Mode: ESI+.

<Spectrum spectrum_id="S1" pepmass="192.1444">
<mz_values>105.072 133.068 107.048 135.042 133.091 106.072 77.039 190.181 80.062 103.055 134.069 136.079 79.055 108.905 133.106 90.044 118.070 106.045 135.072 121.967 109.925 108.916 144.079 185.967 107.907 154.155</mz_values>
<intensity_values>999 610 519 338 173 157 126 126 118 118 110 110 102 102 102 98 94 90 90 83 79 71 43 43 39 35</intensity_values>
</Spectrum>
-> Precursor loses C4H8 to 136.079. Retention 16.4 min.

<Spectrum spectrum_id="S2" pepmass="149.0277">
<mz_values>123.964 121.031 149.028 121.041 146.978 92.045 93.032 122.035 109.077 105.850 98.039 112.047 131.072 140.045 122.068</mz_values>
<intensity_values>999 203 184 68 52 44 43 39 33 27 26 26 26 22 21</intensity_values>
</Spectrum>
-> Likely inorganic or metal-containing ion. A better scan would help confirm this. Retention 16.6 min.

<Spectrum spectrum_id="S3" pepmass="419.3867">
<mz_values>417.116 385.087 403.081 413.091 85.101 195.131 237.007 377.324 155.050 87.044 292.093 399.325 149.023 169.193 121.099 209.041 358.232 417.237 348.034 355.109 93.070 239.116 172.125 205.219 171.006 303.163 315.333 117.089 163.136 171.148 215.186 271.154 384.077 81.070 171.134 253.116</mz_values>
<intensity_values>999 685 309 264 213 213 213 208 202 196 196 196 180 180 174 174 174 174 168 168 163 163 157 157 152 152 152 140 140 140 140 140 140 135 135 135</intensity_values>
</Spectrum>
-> By mass alone: 169.193 C12H25+, 87.044 C4H7O2+, 85.101 C6H13+. Retention 16.7 min.

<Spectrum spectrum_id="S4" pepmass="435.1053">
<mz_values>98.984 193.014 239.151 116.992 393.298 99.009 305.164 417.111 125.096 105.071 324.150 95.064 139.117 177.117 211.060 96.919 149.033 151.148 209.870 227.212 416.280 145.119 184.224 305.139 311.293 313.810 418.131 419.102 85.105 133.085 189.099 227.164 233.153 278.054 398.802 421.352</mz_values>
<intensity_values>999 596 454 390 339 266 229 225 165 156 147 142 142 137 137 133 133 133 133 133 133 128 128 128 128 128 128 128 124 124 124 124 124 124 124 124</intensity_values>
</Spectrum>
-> By mass alone: 99.009 C4H3O3+. Retention 16.8 min.

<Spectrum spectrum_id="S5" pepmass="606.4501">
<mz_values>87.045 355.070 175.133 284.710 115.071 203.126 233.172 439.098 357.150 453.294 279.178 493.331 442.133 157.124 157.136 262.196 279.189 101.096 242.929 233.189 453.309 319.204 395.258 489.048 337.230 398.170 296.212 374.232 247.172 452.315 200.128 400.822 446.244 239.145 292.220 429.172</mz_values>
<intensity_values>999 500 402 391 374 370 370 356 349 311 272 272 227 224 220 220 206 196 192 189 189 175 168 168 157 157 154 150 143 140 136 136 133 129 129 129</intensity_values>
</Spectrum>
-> By mass alone: 157.124 C9H17O2+, 87.045 C4H7O2+. Retention 16.9 min.

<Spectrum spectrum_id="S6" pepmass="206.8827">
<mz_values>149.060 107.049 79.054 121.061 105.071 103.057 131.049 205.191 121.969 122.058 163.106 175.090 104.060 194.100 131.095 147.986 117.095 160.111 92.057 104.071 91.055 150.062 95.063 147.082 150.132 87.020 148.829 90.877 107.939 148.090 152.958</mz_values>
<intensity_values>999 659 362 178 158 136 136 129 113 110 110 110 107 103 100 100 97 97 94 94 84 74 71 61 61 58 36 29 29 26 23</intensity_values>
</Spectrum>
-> No confident match or formula. Retention 16.9 min.

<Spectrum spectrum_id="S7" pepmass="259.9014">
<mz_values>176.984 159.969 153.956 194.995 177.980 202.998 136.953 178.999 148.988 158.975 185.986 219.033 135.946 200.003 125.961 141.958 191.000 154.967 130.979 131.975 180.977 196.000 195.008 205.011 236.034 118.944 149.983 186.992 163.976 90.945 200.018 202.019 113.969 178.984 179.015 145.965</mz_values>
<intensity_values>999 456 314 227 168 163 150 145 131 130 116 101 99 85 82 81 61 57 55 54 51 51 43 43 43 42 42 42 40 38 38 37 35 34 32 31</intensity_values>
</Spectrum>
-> Likely inorganic or metal-containing ion. Retention 17.2 min.

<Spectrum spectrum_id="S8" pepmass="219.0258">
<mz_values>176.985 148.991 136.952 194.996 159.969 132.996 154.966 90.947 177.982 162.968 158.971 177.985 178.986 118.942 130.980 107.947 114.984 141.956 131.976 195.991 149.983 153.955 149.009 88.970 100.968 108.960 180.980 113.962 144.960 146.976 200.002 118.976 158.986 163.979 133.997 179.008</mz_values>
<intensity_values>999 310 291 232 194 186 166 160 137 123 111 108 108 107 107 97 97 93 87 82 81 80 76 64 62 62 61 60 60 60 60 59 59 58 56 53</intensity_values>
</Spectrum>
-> Likely inorganic or metal-containing ion. Retention 17.2 min.

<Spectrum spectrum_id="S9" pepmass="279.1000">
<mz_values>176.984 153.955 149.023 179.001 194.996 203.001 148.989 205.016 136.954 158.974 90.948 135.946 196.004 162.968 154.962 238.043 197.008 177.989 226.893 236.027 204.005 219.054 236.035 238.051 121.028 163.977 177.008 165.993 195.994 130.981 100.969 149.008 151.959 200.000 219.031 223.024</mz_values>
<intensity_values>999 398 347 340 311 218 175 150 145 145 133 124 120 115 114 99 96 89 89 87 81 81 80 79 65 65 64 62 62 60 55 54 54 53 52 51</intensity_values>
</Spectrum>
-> Likely metal adduct ion. Retention 17.5 min.

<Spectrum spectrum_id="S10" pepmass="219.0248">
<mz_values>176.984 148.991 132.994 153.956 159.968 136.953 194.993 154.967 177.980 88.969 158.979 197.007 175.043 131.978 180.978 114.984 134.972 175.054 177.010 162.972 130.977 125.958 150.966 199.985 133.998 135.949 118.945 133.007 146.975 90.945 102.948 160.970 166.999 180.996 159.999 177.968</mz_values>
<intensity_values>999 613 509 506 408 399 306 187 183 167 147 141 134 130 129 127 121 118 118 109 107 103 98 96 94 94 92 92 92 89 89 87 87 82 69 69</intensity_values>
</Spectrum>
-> Likely inorganic or metal-containing ion. Retention 17.7 min.

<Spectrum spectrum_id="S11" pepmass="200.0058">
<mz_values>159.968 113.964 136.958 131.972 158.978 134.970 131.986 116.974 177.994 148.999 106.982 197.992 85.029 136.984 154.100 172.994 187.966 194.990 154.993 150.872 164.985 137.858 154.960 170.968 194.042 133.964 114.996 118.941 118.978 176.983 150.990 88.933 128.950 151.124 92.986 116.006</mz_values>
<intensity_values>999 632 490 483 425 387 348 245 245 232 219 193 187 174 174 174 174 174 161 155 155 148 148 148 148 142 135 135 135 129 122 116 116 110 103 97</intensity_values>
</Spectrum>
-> Precursor loses HCN to 172.994. Retention 17.9 min.

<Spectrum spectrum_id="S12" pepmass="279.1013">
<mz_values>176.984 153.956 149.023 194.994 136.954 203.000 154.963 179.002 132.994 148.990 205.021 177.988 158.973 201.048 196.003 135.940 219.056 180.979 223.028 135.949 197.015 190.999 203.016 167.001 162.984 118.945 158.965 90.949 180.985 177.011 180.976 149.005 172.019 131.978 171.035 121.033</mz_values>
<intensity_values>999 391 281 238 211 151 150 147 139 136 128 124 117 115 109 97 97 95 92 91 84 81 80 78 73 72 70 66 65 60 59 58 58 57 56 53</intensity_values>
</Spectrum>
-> Likely metal adduct ion. Retention 18.4 min.

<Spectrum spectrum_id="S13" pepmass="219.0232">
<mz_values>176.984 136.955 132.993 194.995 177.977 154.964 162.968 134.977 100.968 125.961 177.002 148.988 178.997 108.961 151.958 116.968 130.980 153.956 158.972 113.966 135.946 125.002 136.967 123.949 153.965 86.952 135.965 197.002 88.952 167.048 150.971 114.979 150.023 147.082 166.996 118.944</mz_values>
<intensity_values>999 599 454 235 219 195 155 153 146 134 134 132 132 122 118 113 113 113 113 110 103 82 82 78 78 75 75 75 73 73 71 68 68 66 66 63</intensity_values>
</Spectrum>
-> Likely inorganic or metal-containing ion. A better scan would help confirm this. Retention 18.4 min.

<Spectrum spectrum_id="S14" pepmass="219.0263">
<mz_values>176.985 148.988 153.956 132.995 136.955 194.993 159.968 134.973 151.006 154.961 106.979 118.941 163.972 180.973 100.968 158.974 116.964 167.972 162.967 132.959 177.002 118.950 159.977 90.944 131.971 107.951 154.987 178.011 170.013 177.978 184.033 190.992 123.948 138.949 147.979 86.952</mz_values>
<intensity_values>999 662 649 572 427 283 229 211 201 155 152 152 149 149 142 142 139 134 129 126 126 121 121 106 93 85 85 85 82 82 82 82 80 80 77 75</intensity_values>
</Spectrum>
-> Likely inorganic or metal-containing ion. Retention 18.4 min.

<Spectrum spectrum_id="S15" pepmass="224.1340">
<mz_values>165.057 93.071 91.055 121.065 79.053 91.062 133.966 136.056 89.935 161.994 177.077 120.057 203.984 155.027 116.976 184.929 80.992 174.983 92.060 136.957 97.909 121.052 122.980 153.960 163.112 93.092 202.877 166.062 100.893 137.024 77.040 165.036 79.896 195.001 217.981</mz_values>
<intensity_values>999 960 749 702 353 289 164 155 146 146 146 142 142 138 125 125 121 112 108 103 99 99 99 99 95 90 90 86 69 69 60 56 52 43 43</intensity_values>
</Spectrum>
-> Candidate ion formulas, none certain: C9H22NO3S+ (score 0.35, explains 56%). Precursor loses C3H9N to 165.057. Retention 18.8 min.

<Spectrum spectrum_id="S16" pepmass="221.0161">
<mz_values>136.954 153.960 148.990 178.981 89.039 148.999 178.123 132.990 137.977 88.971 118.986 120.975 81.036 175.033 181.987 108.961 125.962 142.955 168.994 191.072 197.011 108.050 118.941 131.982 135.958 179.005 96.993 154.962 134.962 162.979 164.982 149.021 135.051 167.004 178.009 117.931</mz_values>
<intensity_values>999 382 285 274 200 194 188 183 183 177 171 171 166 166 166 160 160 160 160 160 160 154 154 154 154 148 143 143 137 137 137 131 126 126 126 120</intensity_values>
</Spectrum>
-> Precursor loses C2H2O to 179.005, HNCO to 178.009, C5H8O4 to 88.971. Retention 19.5 min.

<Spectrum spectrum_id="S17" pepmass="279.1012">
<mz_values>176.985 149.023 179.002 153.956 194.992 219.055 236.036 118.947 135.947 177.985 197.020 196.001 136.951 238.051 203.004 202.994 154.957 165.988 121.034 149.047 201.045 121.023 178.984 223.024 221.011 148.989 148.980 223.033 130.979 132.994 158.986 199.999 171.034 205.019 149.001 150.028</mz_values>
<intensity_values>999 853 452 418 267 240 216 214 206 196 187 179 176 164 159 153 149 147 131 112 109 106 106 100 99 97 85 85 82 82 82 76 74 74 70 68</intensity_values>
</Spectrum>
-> Likely metal adduct ion. Retention 19.6 min.

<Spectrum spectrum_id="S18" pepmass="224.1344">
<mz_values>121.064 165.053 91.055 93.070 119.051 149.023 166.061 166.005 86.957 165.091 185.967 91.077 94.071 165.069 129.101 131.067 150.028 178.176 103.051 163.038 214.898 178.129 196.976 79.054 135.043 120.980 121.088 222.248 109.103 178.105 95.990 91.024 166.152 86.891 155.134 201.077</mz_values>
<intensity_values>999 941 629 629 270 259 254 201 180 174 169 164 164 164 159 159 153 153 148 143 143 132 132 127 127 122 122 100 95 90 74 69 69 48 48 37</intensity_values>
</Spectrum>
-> Precursor loses CH2O2 to 178.129. By mass alone: 91.077 C4H11O2+. Retention 19.9 min.
